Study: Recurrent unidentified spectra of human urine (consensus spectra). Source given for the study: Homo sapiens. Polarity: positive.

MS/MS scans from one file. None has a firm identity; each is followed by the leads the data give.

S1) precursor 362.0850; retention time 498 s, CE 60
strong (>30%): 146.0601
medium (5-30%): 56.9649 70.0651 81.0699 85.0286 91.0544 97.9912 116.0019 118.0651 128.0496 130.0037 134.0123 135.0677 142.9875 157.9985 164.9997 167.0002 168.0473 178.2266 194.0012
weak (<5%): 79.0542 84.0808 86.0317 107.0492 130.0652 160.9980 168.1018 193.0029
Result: Probably not a sample metabolite as such: calcium adduct ion, CaC9H21N3O8Na+.

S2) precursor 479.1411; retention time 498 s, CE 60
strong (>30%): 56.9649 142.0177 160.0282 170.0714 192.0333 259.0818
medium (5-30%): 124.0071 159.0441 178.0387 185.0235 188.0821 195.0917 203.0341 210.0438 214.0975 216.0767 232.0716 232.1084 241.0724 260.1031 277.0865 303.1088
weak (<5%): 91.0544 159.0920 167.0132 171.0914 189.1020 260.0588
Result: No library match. No confident formula. Mass differences fit C6H8O6 to 303.1088. Low-mass fragments fit 170.0714 C10H8N3+.

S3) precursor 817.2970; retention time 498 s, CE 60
strong (>30%): 239.0970 [C11H21Cl2O+] 263.0968 [C13H21Cl2O+] 289.0766 307.0866
medium (5-30%): 53.9328 84.0443 [C4H6NO+] 91.0542 [C7H7+] 116.0021 [C3H3ClN3+] 130.0496 [C5H8NO3+] 161.0501 210.0723 [C5H12N3O6+] 214.0649 222.0414 222.0704 234.0217 240.0808 [C18H10N+] 261.0813 262.0652 279.0917 281.1076 332.1069 [C24H14NO+] 340.1131 [C26H14N+] 358.1230 [C26H16NO+] 381.1402 544.9450 592.3964 643.3856 [C38H51N4O5+] 807.7944
Result: Ion formula probably C40H51Cl2N4O10+.

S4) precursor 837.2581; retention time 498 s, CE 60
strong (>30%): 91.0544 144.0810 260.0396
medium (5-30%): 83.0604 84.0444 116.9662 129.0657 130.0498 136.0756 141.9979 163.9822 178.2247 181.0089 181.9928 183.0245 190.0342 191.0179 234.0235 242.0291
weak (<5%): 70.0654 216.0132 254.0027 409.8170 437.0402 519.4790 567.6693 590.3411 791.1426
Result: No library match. No confident formula. Low-mass fragments fit 144.0810 C10H10N+, 136.0756 C8H10NO+, 130.0498 C5H8NO3+, 129.0657 C5H9N2O2+, 91.0544 C7H7+, 84.0444 C4H6NO+, 83.0604 C4H7N2+.

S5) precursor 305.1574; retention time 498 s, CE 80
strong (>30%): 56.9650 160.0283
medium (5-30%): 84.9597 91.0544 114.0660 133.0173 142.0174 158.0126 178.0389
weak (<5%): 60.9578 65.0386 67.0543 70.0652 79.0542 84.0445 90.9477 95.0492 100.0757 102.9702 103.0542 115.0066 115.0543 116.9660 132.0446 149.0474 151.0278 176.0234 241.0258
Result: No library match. No confident formula. Low-mass fragments fit 114.0660 C4H8N3O+, 91.0544 C7H7+.

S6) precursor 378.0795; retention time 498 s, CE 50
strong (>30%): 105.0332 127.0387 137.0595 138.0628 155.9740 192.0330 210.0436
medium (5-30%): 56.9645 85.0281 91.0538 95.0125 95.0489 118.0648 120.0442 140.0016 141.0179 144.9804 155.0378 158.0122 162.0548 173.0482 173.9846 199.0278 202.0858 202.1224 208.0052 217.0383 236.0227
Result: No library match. No confident formula. Low-mass fragments fit 127.0387 C6H7O3+, 120.0442 C7H6NO+, 105.0332 C7H5O+, 95.0489 C6H7O+, 95.0125 C5H3O2+, 85.0281 C4H5O2+.

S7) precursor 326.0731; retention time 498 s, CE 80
strong (>30%): 74.0061 [C2H4NS+] 79.0545 [C6H7+] 91.0544 [C7H7+] 115.9702 116.9664
medium (5-30%): 56.0495 [C3H6N+] 56.9648 62.9463 63.9423 65.0386 [C5H5+] 67.0544 [C5H7+] 81.0701 [C6H9+] 84.0447 [C4H6NO+] 85.0286 [C4H5O2+] 92.0576 95.0493 [C6H7O+] 97.0109 [C5H5S+] 97.9595 107.0492 [C7H7O+] 108.0569 [C4H11ClN+] 109.0647 [C7H9O+] 111.0264 [C6H7S+] 114.9708 164.0065 165.0025 190.0219 191.0183
weak (<5%): 85.0106 [C4H5S+]
Result: Ion formula probably C14H17ClN3O2S+.

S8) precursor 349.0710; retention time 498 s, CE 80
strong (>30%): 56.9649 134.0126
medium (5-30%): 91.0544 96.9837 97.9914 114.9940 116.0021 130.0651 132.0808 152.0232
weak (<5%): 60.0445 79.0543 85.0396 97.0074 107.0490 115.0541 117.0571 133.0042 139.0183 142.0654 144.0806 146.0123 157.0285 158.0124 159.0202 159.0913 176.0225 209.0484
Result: The ion is C20H13O6+. A better scan would help confirm this. Much of the strong signal is not assigned to this ion.
